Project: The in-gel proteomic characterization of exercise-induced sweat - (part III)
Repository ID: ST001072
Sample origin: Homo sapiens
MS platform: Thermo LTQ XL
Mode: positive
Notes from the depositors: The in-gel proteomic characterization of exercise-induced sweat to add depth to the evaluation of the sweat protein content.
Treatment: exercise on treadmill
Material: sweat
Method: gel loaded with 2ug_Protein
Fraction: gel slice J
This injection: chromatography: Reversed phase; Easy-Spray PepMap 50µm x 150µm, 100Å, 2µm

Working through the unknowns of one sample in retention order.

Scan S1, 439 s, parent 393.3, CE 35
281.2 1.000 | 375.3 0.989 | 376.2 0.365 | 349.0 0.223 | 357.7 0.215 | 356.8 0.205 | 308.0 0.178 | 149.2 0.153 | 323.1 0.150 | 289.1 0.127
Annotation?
Tentative composition C22H42NaO4+. The call may need more than this one scan.

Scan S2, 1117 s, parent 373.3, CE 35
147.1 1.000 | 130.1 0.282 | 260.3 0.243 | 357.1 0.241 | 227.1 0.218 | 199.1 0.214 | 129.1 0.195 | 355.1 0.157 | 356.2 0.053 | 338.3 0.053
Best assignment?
Tentative composition C18H37N4O4+. The call may need more than this one scan.

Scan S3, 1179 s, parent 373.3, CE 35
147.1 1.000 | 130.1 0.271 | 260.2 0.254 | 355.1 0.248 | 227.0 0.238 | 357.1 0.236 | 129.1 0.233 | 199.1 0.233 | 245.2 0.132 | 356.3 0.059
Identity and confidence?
Tentative composition C18H37N4O4+. The call may need more than this one scan.

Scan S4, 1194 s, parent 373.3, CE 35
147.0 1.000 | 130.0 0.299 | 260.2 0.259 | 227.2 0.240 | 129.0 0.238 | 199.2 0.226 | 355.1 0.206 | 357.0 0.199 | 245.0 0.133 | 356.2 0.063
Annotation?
Tentative composition C18H37N4O4+. The call may need more than this one scan.

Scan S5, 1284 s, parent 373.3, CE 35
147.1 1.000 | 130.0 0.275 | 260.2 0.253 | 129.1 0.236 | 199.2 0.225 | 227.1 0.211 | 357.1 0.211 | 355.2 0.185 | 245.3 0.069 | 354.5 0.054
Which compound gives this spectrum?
Tentative composition C18H37N4O4+. The call may need more than this one scan.

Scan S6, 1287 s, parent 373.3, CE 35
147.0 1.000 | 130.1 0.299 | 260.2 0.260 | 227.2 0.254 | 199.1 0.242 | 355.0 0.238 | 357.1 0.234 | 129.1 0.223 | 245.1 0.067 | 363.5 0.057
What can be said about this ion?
Tentative composition C18H37N4O4+. The call may need more than this one scan.

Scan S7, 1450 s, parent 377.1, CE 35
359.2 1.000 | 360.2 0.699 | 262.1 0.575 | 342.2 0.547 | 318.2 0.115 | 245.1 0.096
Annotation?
Tentative composition C17H21N4O6+. The call may need more than this one scan.

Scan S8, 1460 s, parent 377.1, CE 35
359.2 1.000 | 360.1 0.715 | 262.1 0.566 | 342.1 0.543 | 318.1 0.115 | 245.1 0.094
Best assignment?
Tentative composition C17H21N4O6+. The call may need more than this one scan.

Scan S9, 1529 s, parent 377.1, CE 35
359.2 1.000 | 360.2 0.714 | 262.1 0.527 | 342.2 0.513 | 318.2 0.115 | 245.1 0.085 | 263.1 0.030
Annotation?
Tentative composition C17H21N4O6+. The call may need more than this one scan.

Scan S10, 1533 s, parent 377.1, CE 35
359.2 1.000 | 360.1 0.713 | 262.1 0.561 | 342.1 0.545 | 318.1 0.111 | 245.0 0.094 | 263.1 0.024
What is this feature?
Tentative composition C17H21N4O6+. The call may need more than this one scan.

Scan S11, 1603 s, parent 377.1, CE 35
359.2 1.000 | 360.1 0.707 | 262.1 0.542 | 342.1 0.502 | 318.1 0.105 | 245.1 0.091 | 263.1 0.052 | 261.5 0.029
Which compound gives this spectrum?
Tentative composition C17H21N4O6+. The call may need more than this one scan.

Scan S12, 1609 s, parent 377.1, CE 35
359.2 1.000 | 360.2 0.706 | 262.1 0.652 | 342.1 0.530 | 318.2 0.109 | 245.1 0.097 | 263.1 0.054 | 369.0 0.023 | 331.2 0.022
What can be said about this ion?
Tentative composition C17H21N4O6+. The call may need more than this one scan.

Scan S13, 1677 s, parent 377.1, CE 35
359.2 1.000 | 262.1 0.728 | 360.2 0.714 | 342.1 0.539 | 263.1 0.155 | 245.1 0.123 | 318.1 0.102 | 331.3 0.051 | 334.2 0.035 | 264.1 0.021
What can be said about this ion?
Tentative composition C17H21N4O6+. The call may need more than this one scan.

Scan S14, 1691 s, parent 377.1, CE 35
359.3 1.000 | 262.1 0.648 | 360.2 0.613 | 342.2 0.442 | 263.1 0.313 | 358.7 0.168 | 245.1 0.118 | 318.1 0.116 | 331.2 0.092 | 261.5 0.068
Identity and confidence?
Tentative composition C17H21N4O6+. The call may need more than this one scan.

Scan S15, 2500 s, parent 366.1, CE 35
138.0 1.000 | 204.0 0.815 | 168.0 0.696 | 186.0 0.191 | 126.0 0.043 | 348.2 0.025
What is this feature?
Tentative composition C14H24NO10+. The call may need more than this one scan.
